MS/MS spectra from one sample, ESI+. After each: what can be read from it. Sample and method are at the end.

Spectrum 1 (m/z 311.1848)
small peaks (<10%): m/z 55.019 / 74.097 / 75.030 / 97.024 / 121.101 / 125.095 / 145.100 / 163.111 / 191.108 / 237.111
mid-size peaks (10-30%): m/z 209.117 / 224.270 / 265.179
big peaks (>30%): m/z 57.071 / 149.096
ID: Best ion formula, uncertain: C17H27O5+. A better scan would help confirm this. Confidence 0.78. RT = 4.3 min

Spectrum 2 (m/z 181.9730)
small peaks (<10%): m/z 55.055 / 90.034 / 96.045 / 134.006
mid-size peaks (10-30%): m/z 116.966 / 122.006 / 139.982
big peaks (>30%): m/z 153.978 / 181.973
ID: Ion C7H4NOS2+, likely [M+H]+ of C7H3NOS2; structure open. Confidence 0.75. RT = 3.8 min

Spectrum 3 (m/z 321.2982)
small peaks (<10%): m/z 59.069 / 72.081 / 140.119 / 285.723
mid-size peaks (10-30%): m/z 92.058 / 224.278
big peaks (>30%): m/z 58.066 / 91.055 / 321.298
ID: [M]+ of C21H38NO; a weak lead is benzyl-(5-hydroxydodecyl)-dimethylazanium, CCCCCCCC(O)CCCC[N+](C)(C)Cc1ccccc1 or something close to it. Likely class: Benzene and substituted derivatives. What was isolated is the M+1 isotope of that ion. Confidence 0.52. RT = 4.4 min

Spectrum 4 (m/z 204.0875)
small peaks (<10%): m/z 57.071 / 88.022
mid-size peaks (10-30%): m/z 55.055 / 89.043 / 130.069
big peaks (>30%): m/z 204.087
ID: Ion C9H18NS2+, likely [M+H]+ of C9H17NS2; structure open. Confidence 0.74. RT = 4.7 min

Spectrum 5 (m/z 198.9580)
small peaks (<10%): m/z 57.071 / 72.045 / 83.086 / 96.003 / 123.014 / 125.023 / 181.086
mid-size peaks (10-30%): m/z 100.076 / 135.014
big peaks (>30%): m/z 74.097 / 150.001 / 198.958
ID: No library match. No formula scored well. RT = 4.7 min

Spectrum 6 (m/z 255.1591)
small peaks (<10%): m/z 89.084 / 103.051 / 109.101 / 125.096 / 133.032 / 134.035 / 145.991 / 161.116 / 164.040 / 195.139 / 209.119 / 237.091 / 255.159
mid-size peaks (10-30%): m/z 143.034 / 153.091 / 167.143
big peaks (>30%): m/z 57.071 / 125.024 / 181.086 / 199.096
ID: Ion C14H23O4+, likely [M+H]+ of C14H22O4; structure open. Confidence 0.88. RT = 4.7 min.
Structure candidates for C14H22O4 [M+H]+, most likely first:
- ditert-butyl (2Z,4E)-hexa-2,4-dienedioate, CC(C)(C)OC(=O)C=CC=CC(=O)OC(C)(C)C (0.04)
- 2,4-ditert-butylhexa-2,4-dienedioic acid, CC(C)(C)C(=CC(=O)O)C=C(C(=O)O)C(C)(C)C (0.04)
- CC(C)COC(=O)C=CC=CC(=O)OCC(C)C (in silico) (0.04)
- something else (0.88)

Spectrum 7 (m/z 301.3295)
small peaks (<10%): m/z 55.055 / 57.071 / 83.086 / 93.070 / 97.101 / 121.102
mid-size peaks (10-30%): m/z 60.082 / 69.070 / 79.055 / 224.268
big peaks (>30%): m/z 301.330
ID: Best ion formula, uncertain: C19H42NO+. What was isolated is the M+1 isotope of that ion. Confidence 0.58. RT = 4.6 min

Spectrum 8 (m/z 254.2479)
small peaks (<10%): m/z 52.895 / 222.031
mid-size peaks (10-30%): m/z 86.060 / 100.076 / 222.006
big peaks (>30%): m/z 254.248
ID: Ion C16H32NO+, likely [M+H]+ of C16H31NO; structure open. Confidence 0.73. RT = 4.3 min

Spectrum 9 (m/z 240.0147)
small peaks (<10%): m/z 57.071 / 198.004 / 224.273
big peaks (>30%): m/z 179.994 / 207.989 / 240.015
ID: [M+H]+ of C10H9NO2S2, probably methyl 2-(1,3-benzothiazol-2-ylsulfanyl)acetate, COC(=O)CSc1nc2ccccc2s1. Confidence 0.79. RT = 4.7 min.
Structure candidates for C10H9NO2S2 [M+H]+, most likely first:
- methyl 2-(1,3-benzothiazol-2-ylsulfanyl)acetate, COC(=O)CSc1nc2ccccc2s1 (0.79)
- something else (0.21)

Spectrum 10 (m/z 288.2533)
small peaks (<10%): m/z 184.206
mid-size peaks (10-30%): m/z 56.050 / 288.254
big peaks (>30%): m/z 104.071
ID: Best ion formula, uncertain: C16H34NO3+. Confidence 0.72. RT = 4.3 min.
Structure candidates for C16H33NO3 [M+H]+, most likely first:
- [4-(hydroxymethyl)-2-undecyl-1,3-oxazolidin-4-yl]methanol, CCCCCCCCCCCC1NC(CO)(CO)CO1 (0.21)
- something else (0.79)

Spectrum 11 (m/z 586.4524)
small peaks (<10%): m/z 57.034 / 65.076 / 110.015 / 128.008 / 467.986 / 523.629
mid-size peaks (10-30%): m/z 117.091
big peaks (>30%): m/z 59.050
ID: Ion C29H64NO10+, likely [M+NH4]+ of C29H60O10; structure open. Likely class: Organooxygen compounds. Confidence 0.85. RT = 4.4 min.
Structure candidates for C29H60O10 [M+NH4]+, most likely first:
- CCOC(C)COC(C)COC(C)COC(C)COC(C)COC(C)COC(C)COC(C)COC(C)CO (0.24)
- CCOCC(C)OCC(C)OCC(C)OCC(C)OCC(C)OCC(C)OCC(C)OCC(C)OCC(C)O (0.07)
- something else (0.69)

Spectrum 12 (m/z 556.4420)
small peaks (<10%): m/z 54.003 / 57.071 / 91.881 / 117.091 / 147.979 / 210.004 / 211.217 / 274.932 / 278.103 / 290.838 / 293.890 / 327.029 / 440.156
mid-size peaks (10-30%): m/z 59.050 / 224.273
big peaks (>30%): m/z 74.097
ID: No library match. No formula scored well. Low-mass fragments fit 117.091 C6H13O2+, 74.097 C4H12N+, 59.050 C3H7O+, 57.071 C4H9+. RT = 4.1 min

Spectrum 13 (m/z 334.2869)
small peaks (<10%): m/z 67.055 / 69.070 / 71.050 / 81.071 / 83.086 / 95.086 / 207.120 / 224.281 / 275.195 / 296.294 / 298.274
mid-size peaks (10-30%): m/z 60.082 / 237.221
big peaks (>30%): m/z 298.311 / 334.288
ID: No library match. No formula scored well. Neutral losses: HCl to 298.311. Low-mass fragments fit 95.086 C7H11+, 83.086 C6H11+, 81.071 C6H9+, 69.070 C5H9+. RT = 4.7 min

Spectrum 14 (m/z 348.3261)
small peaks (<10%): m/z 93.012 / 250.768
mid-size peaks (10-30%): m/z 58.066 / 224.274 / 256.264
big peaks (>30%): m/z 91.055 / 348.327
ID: Ion C23H42NO+, likely [M]+ of C23H42NO; structure open. Likely class: Benzene and substituted derivatives. Confidence 0.86. RT = 4.3 min.
Structure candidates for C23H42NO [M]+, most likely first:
- CCCCCCCCCCCCC(O)C[N+](C)(C)Cc1ccccc1 (in silico) (0.16)
- something else (0.84)

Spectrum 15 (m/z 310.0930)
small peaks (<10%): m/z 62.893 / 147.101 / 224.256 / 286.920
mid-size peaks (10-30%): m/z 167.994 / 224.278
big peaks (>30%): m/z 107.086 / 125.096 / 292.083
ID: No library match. Ranked ion formulas (unconfirmed): C14H16NO7+, score 0.84. Neutral losses: H2O to 292.083. Low-mass fragments fit 125.096 C8H13O+, 107.086 C8H11+. RT = 4.6 min

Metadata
Listed for the study as a whole: Botrytis cinerea, Bacillus subtilis
Instrument: Q Exactive HF
Study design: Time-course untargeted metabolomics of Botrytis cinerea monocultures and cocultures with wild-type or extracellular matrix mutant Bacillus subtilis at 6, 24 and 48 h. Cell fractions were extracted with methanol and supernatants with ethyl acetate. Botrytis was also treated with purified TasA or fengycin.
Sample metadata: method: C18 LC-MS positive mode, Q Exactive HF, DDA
Title: Botrytis-Bacillus - Interaction
